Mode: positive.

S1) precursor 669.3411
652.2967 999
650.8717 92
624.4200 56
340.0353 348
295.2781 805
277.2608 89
No confident formula. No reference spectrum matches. Observed at 57.8 min.

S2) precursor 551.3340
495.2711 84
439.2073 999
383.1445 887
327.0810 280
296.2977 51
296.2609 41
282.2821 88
Likely formula C34H47O4P ([M+H]+, ion C34H48O4P+). Class: Organic phosphoric acids and derivatives. A better scan would help confirm this. (p = 0.83). Observed at 57.7 min.
Peak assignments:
327.0810 C18H16O4P+
383.1445 C22H24O4P+
439.2073 C26H32O4P+
495.2711 C30H40O4P+
Structure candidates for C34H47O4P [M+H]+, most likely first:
bis(2,4-ditert-butylphenyl) phenyl phosphate, CC(C)(C)c1ccc(OP(=O)(Oc2ccccc2)Oc2ccc(C(C)(C)C)cc2C(C)(C)C)c(C(C)(C)C)c1 0.44
something else 0.56

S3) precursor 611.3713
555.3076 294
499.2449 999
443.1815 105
Ion formula probably C40H52O3P+. (p = 0.66). Observed at 57.5 min.
Peak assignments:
443.1815 C28H28O3P+
499.2449 C32H36O3P+
555.3076 C36H44O3P+
Structure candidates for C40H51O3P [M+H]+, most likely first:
CC(C)(C)c1ccc(OP(Oc2ccc(-c3ccccc3)cc2)Oc2ccc(C(C)(C)C)cc2C(C)(C)C)c(C(C)(C)C)c1 (in silico) 0.10
something else 0.90

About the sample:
Organism: Mus musculus
Acquired on: LTQ Orbitrap Velos
Preparation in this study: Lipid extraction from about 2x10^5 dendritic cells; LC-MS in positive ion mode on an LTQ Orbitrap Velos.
Run details: treatment: untreated; method: lipidomics, positive mode, LTQ Orbitrap Velos; material: dendritic cells; time: 0 h
Dataset: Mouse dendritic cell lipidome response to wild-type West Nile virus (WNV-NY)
